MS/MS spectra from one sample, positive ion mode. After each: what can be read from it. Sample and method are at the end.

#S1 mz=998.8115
[981.887] 635
[963.905] 40
[699.615] 166 C45H81NO4+•
[677.653] 60
[655.649] 70
[654.605] 23
[653.644] 999 C42H85O4+
[652.652] 76
[651.620] 120
[649.603] 168
[625.625] 26
[339.326] 54 C22H43O2+
[311.243] 32
Result: Best ion formula, uncertain: C65H108NO6+. A better scan would help confirm this. Confidence 0.52. tR 69.5 min.

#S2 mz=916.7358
[900.710] 26
[899.807] 987
[899.075] 56
[881.742] 116
[857.749] 39
[649.595] 64
[647.534] 144
[645.525] 90 C44H69O3+
[623.576] 60 C43H75O2+
[621.534] 222 C38H71NO5+•
[619.557] 200
[617.574] 228 C40H75NO3+•
[615.523] 35
[603.562] 39
[601.641] 62
[599.589] 50
[597.523] 446 C40H69O3+
[595.547] 263 C41H71O2+
[573.543] 68 C35H73O5+
[571.527] 999 C35H71O5+
[569.541] 39
[337.358] 75
[335.239] 23
[311.248] 85
[309.240] 24
[293.216] 29
[285.190] 25
Result: Best ion formula, uncertain: C59H98NO6+. Class: Glycerolipids. Confidence 0.76. tR 67.3 min.

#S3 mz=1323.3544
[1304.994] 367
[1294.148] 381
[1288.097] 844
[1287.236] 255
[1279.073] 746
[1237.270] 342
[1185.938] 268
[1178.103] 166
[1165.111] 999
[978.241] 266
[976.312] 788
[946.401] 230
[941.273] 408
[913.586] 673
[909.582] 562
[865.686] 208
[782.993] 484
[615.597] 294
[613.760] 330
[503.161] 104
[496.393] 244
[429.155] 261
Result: Best ion formula, uncertain: C65H61Cl2N10O17+. This ion alone may not settle the call. Some main peaks are unassigned, so the spectrum may be mixed. tR 65.6 min.

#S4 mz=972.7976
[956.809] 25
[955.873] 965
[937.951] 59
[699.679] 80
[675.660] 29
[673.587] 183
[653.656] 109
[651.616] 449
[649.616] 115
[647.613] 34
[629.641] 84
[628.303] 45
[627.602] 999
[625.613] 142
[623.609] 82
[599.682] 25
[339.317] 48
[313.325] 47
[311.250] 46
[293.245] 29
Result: Best ion formula, uncertain: C63H106NO6+. tR 69.3 min.

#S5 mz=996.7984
[980.865] 20
[979.852] 734
[961.908] 50
[723.605] 50 C51H79O2+
[697.551] 109
[677.653] 32
[675.590] 358 C43H79O5+
[673.691] 30
[671.591] 35
[653.551] 70 C43H73O4+
[652.242] 36
[651.608] 999 C45H79O2+
[649.579] 180
[647.541] 45 C44H71O3+
[623.545] 100
[365.288] 29
[339.256] 41
[313.274] 42 C19H37O3+
[311.232] 34
[293.174] 26
[269.170] 25
Result: Best ion formula, uncertain: C65H106NO6+. tR 69.0 min.

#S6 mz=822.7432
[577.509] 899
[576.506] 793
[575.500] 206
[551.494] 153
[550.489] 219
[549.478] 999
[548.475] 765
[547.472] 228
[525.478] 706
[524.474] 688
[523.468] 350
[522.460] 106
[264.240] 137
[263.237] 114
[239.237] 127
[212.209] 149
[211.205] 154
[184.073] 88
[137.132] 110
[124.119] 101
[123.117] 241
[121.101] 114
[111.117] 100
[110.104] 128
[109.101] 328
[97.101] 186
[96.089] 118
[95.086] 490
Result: Best ion formula, uncertain: C51H98NO6+. The selected precursor is its M+2 isotope peak. tR 69.4 min.

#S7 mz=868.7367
[851.753] 247
[623.518] 125
[595.489] 135
[547.511] 27
[524.432] 23
[523.509] 999 C34H67O3+
[311.219] 77
[293.210] 35
Result: Best ion formula, uncertain: C55H98NO6+. tR 68.9 min.

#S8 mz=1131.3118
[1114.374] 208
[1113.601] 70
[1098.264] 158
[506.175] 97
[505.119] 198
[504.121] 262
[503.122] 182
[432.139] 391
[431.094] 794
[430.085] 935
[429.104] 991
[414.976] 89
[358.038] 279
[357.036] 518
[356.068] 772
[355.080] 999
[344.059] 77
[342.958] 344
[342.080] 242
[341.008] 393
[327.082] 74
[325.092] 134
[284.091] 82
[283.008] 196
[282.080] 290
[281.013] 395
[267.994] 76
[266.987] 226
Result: Reads as siloxane background ion. A better scan would help confirm this. Confidence 0.93. tR 68.4 min.

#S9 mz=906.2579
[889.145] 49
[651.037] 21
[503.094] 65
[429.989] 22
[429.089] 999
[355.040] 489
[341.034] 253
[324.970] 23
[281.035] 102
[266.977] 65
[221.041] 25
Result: Reads as siloxane background ion. A better scan would help confirm this. Confidence 0.93. tR 65.7 min.

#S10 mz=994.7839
[977.860] 660
[959.820] 40
[697.593] 154 C49H77O2+
[675.613] 33
[673.591] 149 C47H77O2+
[651.614] 62
[650.640] 23
[649.602] 999
[648.969] 42
[647.576] 272 C45H75O2+
[387.280] 24
[337.294] 52
[311.250] 34
[293.295] 25
Result: Best ion formula, uncertain: C65H104NO6+. Confidence 0.79. tR 68.0 min.

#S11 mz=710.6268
[693.692] 137
[665.517] 66
[606.671] 26
[605.635] 999
[577.573] 40 C42H73+
[437.383] 42
[412.064] 30
[411.383] 538 C26H51O3+
[410.143] 23
[409.353] 998
Result: Composition C43H84NO6+; not identified further. Class: Glycerolipids. A better scan would help confirm this. Confidence 0.98. tR 66.0 min.

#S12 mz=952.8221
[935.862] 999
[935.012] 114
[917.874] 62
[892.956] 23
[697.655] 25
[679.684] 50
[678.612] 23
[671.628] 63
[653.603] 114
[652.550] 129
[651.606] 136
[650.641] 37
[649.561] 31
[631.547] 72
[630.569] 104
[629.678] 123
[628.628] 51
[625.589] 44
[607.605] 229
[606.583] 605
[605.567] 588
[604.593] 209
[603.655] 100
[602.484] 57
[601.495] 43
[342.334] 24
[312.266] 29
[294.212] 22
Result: Best ion formula, uncertain: C61H108NO6+. The selected precursor is its M+2 isotope peak. Confidence 0.85. tR 69.8 min.

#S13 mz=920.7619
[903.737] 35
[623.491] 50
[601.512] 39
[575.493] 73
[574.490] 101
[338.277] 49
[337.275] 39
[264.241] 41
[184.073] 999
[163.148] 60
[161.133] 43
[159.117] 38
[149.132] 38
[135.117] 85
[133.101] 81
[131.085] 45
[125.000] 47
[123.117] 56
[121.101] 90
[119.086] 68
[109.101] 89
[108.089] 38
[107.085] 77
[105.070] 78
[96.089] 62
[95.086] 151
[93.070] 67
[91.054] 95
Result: Small ions: 163.148 C12H19+, 135.117 C10H15+, 133.101 C10H13+, 123.117 C9H15+, 121.101 C9H13+, 119.086 C9H11+, 109.101 C8H13+, 107.085 C8H11+, 105.070 C8H9+, 95.086 C7H11+, 93.070 C7H9+, 91.054 C7H7+. No confident formula. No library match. tR 68.0 min.

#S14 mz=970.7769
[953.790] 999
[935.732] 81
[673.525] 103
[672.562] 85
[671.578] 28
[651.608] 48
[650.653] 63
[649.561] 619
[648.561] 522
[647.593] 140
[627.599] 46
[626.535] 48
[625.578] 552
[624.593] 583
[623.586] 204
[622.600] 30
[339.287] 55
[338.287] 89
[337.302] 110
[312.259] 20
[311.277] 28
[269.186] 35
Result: Best ion formula, uncertain: C63H102NO6+. The selected precursor is its M+2 isotope peak. Confidence 0.69. tR 68.0 min.

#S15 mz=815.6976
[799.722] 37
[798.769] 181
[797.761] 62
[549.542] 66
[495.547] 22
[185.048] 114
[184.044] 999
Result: Best ion formula, uncertain: C47H96N2O6P+. Confidence 0.82. tR 68.3 min.

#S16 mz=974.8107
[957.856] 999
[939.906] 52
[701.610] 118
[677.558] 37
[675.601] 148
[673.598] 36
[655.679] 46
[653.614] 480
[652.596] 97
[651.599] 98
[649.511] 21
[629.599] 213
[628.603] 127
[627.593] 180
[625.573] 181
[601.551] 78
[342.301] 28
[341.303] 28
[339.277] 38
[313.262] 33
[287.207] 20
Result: Best ion formula, uncertain: C63H108NO6+. A better scan would help confirm this. tR 69.8 min.

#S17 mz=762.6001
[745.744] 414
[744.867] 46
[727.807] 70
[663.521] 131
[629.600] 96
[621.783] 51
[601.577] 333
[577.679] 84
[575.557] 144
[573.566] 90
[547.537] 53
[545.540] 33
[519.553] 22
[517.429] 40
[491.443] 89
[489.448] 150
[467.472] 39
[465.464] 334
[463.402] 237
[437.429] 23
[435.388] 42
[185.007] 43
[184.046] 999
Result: Best ion formula, uncertain: C42H85NO8P+. tR 66.1 min.

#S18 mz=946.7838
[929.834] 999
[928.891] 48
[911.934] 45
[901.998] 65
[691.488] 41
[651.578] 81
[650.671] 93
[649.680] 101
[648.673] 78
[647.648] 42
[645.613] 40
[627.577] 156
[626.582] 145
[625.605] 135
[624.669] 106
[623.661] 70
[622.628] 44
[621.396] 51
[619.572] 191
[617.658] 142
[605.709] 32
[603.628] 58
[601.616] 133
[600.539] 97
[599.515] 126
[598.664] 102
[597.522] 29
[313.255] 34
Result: Best ion formula, uncertain: C61H104NO6+. tR 68.0 min.

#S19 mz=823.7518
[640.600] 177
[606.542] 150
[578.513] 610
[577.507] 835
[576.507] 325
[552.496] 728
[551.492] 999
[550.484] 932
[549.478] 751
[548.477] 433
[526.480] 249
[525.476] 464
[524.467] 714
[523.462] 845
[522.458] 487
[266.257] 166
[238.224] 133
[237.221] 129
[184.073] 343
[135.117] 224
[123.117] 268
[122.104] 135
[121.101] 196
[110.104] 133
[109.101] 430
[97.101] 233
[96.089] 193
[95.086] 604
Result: Small ions: 135.117 C10H15+, 123.117 C9H15+, 121.101 C9H13+, 109.101 C8H13+, 97.101 C7H13+, 95.086 C7H11+. No confident formula. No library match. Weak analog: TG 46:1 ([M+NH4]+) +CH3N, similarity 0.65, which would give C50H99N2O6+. tR 69.2 min.

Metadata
Source: Mus musculus
Mass spectrometer: LTQ Orbitrap Velos Pro
Time: 7 days
Method: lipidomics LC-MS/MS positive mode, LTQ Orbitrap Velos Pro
Material: lung
Title: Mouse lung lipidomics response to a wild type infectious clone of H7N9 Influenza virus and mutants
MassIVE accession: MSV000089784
